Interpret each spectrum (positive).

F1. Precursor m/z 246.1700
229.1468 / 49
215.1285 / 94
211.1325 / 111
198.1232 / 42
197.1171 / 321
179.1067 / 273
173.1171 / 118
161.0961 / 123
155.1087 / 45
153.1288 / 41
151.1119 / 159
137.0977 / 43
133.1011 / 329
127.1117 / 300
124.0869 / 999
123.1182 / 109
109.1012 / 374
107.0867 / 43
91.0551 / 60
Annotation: Ion C12H24NO4+, likely [M+NH4]+ of C12H20O4; structure open. Confidence 0.94. Observed at 3.3 min.
Peak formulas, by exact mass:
  215.1285 C11H19O4+ (loss of CH5N)
  211.1325 C12H19O3+ (loss of H2O + NH3)
  197.1171 C11H17O3+ (loss of CH7NO)
  179.1067 C11H15O2+ (loss of CH9NO2)
  173.1171 C9H17O3+ (loss of C3H7NO)
  161.0961 C11H13O+ (loss of CH11NO3)
  151.1119 C10H15O+ (loss of C2H9NO3)
  133.1011 C10H13+ (loss of C2H11NO4)
  127.1117 C8H15O+ (loss of C4H9NO3)
  109.1012 C8H13+ (loss of C4H11NO4)
  91.0551 C7H7+ (loss of C5H17NO4)

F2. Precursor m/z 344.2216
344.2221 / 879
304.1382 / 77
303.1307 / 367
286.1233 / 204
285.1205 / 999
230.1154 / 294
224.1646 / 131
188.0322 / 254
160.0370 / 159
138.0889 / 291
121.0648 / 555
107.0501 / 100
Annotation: Best ion formula, uncertain: C21H30NO3+. A better scan would help confirm this. Some main peaks are unassigned, so the spectrum may be mixed. Observed at 3.3 min.

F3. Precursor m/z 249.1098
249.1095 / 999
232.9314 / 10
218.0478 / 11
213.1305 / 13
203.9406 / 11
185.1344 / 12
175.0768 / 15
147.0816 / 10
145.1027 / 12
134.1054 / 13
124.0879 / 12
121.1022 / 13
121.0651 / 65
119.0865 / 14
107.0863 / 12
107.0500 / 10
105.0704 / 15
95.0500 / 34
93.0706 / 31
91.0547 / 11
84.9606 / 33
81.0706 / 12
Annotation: Best ion formula, uncertain: C12H18NaO4+. Confidence 0.67. Observed at 3.3 min.
Peak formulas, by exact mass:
  249.1095 C12H18NaO4+ precursor
  121.0651 C8H9O+ (loss of C4H9NaO3)
  119.0865 C9H11+ (loss of C3H7NaO4)
  107.0863 C8H11+ (loss of C4H7NaO4)
  107.0500 C7H7O+ (loss of C5H11NaO3)
  105.0704 C8H9+ (loss of C4H9NaO4)
  95.0500 C6H7O+ (loss of C6H11NaO3)
  93.0706 C7H9+ (loss of C5H9NaO4)
  91.0547 C7H7+ (loss of C5H11NaO4)
  81.0706 C6H9+ (loss of C6H9NaO4)
Possible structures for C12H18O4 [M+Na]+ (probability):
  2-[2-(2-phenoxyethoxy)ethoxy]ethanol, OCCOCCOCCOc1ccccc1: 0.38
  not listed: 0.62

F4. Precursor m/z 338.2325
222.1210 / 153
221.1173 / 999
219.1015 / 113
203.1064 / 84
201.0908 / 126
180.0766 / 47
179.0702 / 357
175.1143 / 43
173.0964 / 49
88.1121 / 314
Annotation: Best ion formula, uncertain: C19H32NO4+. Confidence 0.75. Observed at 3.3 min.
Peak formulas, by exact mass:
  221.1173 C13H17O3+ (loss of C6H15NO)
  179.0702 C10H11O3+ (loss of C9H21NO)
  173.0964 C12H13O+ (loss of C7H19NO3)
  88.1121 C5H14N+

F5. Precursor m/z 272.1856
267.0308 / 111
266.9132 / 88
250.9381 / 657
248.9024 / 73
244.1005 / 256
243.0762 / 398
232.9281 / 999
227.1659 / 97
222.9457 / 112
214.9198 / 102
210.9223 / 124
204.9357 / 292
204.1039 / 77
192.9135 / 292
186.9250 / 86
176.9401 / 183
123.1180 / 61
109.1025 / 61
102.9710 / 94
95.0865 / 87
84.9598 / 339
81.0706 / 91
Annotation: Best ion formula, uncertain: C14H26NO4+. Some main peaks are unassigned, so the spectrum may be mixed. Observed at 3.4 min.

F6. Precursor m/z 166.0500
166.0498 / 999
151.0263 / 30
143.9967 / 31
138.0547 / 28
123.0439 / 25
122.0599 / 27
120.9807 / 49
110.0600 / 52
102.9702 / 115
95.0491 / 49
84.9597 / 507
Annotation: Best ion formula, uncertain: C8H8NO3+. Possibly formed in the source. Observed at 3.4 min.

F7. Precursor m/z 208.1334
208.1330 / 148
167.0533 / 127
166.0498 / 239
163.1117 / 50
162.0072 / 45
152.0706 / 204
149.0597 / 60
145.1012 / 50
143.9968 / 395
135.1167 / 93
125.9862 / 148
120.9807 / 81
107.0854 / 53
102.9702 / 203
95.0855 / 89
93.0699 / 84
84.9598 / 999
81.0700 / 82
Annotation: Best ion formula, uncertain: C12H18NO2+. The call may need more than this one scan. Some main peaks are unassigned, so the spectrum may be mixed. Observed at 3.4 min.

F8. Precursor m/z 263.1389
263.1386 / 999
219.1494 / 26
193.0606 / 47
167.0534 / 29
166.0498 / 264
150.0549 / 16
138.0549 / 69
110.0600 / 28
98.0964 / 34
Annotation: Ion C14H19N2O3+, likely [M+H]+ of C14H18N2O3; structure open. Likely class: Benzodiazepines. Confidence 0.90. Observed at 3.4 min.
Peak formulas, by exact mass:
  263.1386 C14H19N2O3+ precursor
  219.1494 C13H19N2O+ (loss of CO2)
  193.0606 C9H9N2O3+ (loss of C5H10)
  166.0498 C8H8NO3+ (loss of C6H11N)
  150.0549 C8H8NO2+ (loss of C6H11NO)
  138.0549 C7H8NO2+ (loss of C7H11NO)
  110.0600 C6H8NO+ (loss of C8H11NO2)
  98.0964 C6H12N+ (loss of C8H7NO3)

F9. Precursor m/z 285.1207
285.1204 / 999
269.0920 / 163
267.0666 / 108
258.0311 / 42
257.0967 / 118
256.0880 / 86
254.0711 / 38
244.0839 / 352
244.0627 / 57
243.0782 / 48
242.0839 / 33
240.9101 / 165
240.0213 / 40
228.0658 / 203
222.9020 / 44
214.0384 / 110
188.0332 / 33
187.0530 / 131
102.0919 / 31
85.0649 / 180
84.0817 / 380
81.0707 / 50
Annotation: By mass alone: 102.0919 C5H12NO+, 85.0649 C5H9O+. No confident formula. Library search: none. Observed at 3.4 min.

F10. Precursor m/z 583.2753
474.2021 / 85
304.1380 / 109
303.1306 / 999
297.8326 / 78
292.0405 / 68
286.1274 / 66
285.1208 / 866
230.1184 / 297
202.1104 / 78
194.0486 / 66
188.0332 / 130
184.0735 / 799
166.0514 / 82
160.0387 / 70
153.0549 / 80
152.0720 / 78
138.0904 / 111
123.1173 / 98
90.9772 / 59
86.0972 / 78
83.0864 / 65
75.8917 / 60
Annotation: By mass alone: 153.0549 C8H9O3+, 123.1173 C9H15+, 86.0972 C5H12N+. No confident formula. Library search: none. Observed at 3.4 min.

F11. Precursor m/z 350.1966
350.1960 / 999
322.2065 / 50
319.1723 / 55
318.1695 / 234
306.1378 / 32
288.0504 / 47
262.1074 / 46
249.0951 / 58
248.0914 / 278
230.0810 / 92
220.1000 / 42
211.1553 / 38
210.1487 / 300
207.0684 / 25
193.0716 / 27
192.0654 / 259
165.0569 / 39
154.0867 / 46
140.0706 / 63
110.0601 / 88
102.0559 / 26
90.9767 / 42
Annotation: Precursor loses CH4O to 318.1695. By mass alone: 154.0867 C8H12NO2+, 140.0706 C7H10NO2+, 110.0601 C6H8NO+. Formula candidates: C19H28NO5+ (score 0.46, explains 58%). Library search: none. Observed at 3.4 min.

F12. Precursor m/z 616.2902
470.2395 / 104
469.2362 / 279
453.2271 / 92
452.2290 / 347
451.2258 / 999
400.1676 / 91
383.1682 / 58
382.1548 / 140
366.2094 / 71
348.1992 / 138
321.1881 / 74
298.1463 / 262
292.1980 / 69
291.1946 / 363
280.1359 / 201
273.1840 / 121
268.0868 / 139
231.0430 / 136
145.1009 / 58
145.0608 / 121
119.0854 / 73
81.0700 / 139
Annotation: Best ion formula, uncertain: C28H46N3O10S+. This ion alone may not settle the call. Confidence 0.67. Observed at 3.4 min.
Peak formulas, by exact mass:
  469.2362 C23H37N2O6S+ (loss of C5H9NO4)
  451.2258 C23H35N2O5S+ (loss of C5H11NO5)
  382.1548 C15H28NO8S+
  366.2094 C20H32NO3S+
  348.1992 C20H30NO2S+
  321.1881 C19H29O2S+
  298.1463 C15H24NO3S+
  291.1946 C18H27O3+
  280.1359 C15H22NO2S+
  273.1840 C18H25O2+
  268.0868 C18H10N3+
  145.1009 C11H13+
  145.0608 C5H9N2O3+
  119.0854 C9H11+
  81.0700 C6H9+

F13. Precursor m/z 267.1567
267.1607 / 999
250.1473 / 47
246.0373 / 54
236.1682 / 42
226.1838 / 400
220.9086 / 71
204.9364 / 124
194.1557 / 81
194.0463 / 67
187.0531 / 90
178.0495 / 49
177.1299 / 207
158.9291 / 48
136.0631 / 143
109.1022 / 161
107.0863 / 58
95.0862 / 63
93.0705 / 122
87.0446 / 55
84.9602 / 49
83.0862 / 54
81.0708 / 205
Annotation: By mass alone: 95.0862 C7H11+, 87.0446 C4H7O2+, 83.0862 C6H11+. No confident formula. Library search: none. Observed at 3.4 min.

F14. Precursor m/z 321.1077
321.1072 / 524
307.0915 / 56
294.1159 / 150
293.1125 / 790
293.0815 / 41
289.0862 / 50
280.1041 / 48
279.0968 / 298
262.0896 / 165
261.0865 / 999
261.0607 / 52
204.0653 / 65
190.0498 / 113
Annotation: Ion C15H17N2O6+, likely [M+H]+ of C15H16N2O6; structure open. Confidence 0.74. Observed at 3.4 min.
Peak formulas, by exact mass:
  321.1072 C15H17N2O6+ precursor
  307.0915 C14H15N2O6+ (loss of CH2)
  293.1125 C14H17N2O5+ (loss of CO)
  279.0968 C13H15N2O5+ (loss of C2H2O)
  261.0865 C13H13N2O4+ (loss of C2H4O2)
  204.0653 C11H10NO3+ (loss of C4H7NO3)
  190.0498 C10H8NO3+ (loss of C5H9NO3)

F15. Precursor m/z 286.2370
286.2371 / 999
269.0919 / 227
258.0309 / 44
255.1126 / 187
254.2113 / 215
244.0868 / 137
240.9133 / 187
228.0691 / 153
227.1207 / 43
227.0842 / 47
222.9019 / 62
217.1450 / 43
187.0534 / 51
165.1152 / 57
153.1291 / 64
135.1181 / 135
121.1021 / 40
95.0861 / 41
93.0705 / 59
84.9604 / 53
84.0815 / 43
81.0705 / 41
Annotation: Best ion formula, uncertain: C16H32NO3+. Possibly formed in the source. Observed at 3.4 min.

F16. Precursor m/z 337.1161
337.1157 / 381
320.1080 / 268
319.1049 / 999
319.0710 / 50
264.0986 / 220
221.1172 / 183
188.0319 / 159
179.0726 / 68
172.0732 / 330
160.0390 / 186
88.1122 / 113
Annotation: Ion C17H18N2NaO4+, likely [M+Na]+ of C17H18N2O4; structure open. Confidence 0.77. Observed at 3.4 min.
Peak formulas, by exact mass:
  337.1157 C17H18N2NaO4+ precursor
  319.1049 C17H16N2NaO3+ (loss of H2O)
  264.0986 C15H15NNaO2+ (loss of C2H3NO2)
  221.1172 C13H17O3+ (loss of C4HN2NaO)
  188.0319 C8H7NNaO3+ (loss of C9H11NO)
  172.0732 C9H11NNaO+ (loss of C8H7NO3)
  160.0390 C9H6NO2+ (loss of C8H12NNaO2)

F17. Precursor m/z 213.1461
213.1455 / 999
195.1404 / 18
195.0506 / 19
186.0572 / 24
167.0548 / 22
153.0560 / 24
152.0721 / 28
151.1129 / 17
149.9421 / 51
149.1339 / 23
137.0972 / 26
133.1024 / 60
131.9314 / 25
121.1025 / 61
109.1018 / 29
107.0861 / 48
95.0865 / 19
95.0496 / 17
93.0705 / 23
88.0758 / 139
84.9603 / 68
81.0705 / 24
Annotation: No confident formula. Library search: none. Observed at 3.4 min.

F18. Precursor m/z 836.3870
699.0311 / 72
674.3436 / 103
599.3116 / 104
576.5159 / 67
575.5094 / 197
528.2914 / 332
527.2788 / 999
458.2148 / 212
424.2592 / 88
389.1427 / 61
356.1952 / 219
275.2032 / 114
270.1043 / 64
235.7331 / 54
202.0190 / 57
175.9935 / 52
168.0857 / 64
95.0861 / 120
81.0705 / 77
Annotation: By mass alone: 95.0861 C7H11+, 81.0705 C6H9+. No confident formula. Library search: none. Observed at 3.4 min.

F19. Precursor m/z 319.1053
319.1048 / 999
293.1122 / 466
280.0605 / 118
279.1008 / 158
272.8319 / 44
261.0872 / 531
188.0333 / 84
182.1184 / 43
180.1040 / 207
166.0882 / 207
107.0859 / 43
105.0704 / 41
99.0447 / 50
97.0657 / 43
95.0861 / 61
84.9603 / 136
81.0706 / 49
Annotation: Best ion formula, uncertain: C17H16N2NaO3+. This ion alone may not settle the call. Observed at 3.4 min.

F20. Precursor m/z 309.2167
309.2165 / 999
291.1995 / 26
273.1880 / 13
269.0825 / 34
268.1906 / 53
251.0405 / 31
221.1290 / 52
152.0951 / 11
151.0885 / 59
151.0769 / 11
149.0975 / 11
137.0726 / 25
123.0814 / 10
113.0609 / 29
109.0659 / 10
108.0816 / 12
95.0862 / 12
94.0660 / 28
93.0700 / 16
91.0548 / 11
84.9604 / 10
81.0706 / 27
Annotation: By mass alone: 95.0862 C7H11+, 93.0700 C7H9+, 91.0548 C7H7+, 81.0706 C6H9+. Often a marker: 91.0548 (benzyl or tropylium); isomers are possible. No confident formula. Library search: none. Observed at 3.4 min.

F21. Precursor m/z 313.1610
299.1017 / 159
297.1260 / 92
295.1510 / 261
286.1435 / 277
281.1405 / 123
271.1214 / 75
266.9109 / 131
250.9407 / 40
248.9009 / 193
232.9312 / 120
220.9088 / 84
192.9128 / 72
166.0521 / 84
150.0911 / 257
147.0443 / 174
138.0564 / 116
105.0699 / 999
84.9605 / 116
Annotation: Precursor loses H2O to 295.1510. By mass alone: 105.0699 C8H9+. Formula candidates: C11H25N2O8+ (score 0.46, explains 39%). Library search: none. Observed at 3.4 min.

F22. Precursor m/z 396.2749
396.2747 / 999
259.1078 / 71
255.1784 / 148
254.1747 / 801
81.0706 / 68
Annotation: Best ion formula, uncertain: C22H38NO5+. A better scan would help confirm this. Confidence 0.73. Observed at 3.5 min.
Peak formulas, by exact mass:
  396.2747 C22H38NO5+ precursor
  254.1747 C14H24NO3+ (loss of C8H14O2)
  81.0706 C6H9+

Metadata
Sample origin: Zea mays with Bacillus subtilis
Mass spectrometer: Q-Exactive
Preparation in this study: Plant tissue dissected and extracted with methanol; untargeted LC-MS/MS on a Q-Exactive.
Material: corn plant tissue
Treatment: Bacillus subtilis inoculation
Extract: methanol
Title: Corn-Bacillus Interaction V
Keywords: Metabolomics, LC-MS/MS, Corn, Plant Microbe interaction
